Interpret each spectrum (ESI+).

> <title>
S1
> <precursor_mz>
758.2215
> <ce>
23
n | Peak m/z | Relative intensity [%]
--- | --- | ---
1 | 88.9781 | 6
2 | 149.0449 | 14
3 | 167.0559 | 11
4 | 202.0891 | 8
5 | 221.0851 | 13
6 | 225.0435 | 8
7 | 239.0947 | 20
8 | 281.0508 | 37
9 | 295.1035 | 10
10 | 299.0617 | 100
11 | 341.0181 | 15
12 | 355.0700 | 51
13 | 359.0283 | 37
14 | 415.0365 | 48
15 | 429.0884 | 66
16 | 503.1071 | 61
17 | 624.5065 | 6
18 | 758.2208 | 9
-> No confident match or formula. Eluted at 28.3 min.

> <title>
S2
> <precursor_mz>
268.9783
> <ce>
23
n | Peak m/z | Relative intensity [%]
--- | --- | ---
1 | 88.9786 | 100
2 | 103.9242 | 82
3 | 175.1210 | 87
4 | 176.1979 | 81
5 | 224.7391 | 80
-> Likely inorganic or metal-containing ion. (p = 0.65). Eluted at 28.7 min.

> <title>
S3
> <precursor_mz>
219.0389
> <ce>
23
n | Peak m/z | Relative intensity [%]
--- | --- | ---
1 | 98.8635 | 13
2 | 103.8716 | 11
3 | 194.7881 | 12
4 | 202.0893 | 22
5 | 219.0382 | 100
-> Likely inorganic or metal-containing ion. (p = 0.65). Eluted at 28.0 min.

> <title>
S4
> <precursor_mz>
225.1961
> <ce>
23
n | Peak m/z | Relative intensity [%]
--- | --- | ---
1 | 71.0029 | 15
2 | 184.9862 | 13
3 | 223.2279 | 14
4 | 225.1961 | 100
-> Ion formula probably C13H25N2O+. The spectrum may be mixed. Eluted at 24.5 min.

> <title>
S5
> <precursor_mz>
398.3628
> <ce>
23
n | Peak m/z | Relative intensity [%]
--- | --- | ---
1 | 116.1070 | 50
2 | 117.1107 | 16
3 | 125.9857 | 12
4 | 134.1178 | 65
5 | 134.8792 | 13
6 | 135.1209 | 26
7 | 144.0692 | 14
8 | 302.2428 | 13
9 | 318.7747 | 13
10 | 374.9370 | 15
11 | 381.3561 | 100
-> Composition C24H48NO3+; not identified further. A better scan would help confirm this. Some main peaks are unassigned, so the spectrum may be mixed. Eluted at 26.9 min.

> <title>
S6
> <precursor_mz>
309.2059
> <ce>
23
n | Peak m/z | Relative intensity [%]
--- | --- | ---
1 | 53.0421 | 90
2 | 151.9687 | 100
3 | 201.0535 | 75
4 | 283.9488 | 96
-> Ion formula probably C18H29O4+. Some main peaks are unassigned, so the spectrum may be mixed. Eluted at 25.4 min.

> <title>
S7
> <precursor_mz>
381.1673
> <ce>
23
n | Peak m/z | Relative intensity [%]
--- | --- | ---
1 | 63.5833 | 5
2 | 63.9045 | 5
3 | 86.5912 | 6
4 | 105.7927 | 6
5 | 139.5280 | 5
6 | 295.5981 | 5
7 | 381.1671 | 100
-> Ion formula probably C21H26NaO5+. This ion alone may not settle the call. Eluted at 28.1 min.

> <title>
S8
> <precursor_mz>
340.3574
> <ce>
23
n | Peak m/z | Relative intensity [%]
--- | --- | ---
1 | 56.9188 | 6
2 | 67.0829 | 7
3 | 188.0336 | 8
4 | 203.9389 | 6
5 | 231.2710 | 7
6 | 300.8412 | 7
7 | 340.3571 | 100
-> Ion formula probably C22H46NO+. A better scan would help confirm this. Eluted at 27.9 min.

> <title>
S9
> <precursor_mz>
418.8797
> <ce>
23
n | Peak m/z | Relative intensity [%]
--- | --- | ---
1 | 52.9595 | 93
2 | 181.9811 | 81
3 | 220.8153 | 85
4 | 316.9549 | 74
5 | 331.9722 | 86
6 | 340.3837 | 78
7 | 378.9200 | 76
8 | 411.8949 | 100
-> Likely inorganic or metal-containing ion. (p = 0.65) The spectrum may be mixed. Eluted at 28.5 min.

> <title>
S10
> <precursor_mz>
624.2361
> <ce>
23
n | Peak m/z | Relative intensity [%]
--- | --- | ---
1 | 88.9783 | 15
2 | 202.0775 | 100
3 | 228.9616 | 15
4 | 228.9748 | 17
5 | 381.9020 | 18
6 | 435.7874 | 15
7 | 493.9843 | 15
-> Tentative formulas, best first: C33H39NO9P+ (65% of fragment height). Eluted at 29.6 min.

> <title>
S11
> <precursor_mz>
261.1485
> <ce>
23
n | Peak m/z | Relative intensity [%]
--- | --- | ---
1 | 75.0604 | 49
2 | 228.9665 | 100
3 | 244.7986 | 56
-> Ion formula probably C16H21O3+. This ion alone may not settle the call. Eluted at 27.5 min.

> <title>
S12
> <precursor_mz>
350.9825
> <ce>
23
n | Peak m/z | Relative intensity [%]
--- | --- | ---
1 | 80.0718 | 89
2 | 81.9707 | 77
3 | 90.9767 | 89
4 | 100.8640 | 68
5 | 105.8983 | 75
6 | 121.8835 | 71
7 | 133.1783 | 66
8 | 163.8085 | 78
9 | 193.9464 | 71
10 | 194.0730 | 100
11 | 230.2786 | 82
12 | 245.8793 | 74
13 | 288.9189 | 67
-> Likely inorganic or metal-containing ion. (p = 0.65). Eluted at 27.9 min.

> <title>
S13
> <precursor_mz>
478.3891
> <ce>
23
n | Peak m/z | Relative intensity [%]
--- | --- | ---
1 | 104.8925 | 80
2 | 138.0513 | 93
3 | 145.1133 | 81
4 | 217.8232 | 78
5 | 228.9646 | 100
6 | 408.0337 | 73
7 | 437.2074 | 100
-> Ion formula probably C29H52NO4+. A better scan would help confirm this. Some main peaks are unassigned, so the spectrum may be mixed. The spectrum may be mixed. Eluted at 26.8 min.

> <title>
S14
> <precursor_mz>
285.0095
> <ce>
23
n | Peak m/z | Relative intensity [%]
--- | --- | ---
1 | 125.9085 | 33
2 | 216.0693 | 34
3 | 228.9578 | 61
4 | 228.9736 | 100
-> Likely inorganic or metal-containing ion. (p = 0.65) The spectrum may be mixed. Eluted at 29.5 min.

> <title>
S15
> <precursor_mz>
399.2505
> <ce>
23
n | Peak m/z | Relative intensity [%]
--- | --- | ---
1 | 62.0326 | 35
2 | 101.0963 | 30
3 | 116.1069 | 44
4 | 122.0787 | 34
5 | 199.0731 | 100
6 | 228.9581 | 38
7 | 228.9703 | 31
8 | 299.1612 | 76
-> [M+H]+ of C18H39O7P; best candidate, uncertain: Tri(butoxyethyl)phosphate, CCCCOCCOP(=O)(OCCOCCCC)OCCOCCCC. Class: Organic phosphoric acids and derivatives. (p = 0.61) The spectrum may be mixed. Eluted at 26.7 min.
Peak formulas, by exact mass: 101.0963 C6H13O+; 199.0731 C6H16O5P+; 299.1612 C12H28O6P+
Ranked candidates for C18H39O7P [M+H]+: Tri(butoxyethyl)phosphate, CCCCOCCOP(=O)(OCCOCCCC)OCCOCCCC 78%; tris[1-(2-methylpropoxy)ethyl] phosphate, CC(C)COC(C)OP(=O)(OC(C)OCC(C)C)OC(C)OCC(C)C 9%; none of these 13%

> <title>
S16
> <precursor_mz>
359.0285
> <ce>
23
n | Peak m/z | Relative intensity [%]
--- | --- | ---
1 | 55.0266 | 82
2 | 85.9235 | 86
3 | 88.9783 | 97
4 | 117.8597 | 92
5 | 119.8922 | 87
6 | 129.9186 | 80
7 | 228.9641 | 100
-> Likely inorganic or metal-containing ion. (p = 0.65) The spectrum may be mixed. Eluted at 28.6 min.

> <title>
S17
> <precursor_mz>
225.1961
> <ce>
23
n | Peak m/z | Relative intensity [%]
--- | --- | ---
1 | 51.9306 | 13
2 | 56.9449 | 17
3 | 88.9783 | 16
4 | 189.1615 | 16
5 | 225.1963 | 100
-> Ion formula probably C13H25N2O+. The spectrum may be mixed. Eluted at 28.9 min.

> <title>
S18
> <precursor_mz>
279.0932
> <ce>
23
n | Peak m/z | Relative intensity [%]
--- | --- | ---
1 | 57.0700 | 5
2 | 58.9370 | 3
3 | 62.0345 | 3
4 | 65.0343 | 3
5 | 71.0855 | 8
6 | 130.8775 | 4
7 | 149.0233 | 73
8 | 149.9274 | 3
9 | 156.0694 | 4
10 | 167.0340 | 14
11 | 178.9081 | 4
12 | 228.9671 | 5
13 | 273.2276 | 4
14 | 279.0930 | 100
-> No confident match or formula. The spectrum may be mixed. Eluted at 27.5 min.

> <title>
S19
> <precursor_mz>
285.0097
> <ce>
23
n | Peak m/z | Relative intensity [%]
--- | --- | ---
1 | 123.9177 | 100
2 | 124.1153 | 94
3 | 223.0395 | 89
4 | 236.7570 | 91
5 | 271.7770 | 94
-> Likely inorganic or metal-containing ion. (p = 0.65) The spectrum may be mixed. Eluted at 28.3 min.

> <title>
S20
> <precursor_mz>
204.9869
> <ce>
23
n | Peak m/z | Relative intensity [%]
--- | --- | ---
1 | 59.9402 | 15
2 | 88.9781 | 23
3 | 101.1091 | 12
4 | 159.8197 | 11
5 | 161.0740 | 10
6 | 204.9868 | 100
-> Likely inorganic or metal-containing ion. (p = 0.65) The spectrum may be mixed. Eluted at 28.0 min.

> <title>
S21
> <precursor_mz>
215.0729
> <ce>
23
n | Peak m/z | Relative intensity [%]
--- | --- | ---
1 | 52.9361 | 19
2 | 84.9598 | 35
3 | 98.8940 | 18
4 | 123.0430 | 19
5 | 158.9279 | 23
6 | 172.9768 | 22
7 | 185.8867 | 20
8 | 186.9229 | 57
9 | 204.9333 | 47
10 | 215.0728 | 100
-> Likely inorganic or metal-containing ion. (p = 0.80) The spectrum may be mixed. Eluted at 29.0 min.

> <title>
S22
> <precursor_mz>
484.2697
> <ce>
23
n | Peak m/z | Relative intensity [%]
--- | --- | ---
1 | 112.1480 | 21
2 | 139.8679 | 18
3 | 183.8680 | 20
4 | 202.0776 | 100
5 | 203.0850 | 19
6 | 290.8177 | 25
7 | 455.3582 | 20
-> Tentative formulas, best first: C28H38NO6+ (39% of fragment height). Eluted at 28.6 min.

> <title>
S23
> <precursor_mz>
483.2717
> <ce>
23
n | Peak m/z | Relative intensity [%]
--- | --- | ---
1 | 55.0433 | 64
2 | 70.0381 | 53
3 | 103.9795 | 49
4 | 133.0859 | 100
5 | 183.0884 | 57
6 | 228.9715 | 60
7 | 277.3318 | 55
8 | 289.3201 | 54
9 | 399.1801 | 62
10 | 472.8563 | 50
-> Ion formula probably C27H40NaO6+. This ion alone may not settle the call. Some main peaks are unassigned, so the spectrum may be mixed. Eluted at 27.7 min.

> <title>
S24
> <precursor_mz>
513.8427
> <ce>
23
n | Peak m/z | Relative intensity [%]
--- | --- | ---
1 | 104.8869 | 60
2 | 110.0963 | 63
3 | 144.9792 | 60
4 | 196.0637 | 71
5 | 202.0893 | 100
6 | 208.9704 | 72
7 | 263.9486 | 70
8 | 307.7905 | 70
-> Likely inorganic or metal-containing ion. (p = 0.65). Eluted at 28.7 min.

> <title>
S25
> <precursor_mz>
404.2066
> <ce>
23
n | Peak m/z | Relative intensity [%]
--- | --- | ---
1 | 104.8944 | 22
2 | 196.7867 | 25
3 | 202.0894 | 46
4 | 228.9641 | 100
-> Ion formula probably C22H30NO6+. Some main peaks are unassigned, so the spectrum may be mixed. Eluted at 25.9 min.

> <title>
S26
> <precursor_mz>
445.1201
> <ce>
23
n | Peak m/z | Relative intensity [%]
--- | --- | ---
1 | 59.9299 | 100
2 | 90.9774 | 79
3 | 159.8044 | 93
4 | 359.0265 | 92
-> Likely siloxane background ion. A better scan would help confirm this. (p = 0.93). Eluted at 25.8 min.

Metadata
Sample origin: Homo sapiens
Instrument: Thermo Orbitrap Exploris 240
This injection: strain: HFF-hTERT fibroblasts; time: 24 hours post infection; treatment: mock infection; material: cultured fibroblast cells; chromatography: Reversed phase; Phenomenex Kinetex C18 (100 x 2.1mm,2.6um)
Data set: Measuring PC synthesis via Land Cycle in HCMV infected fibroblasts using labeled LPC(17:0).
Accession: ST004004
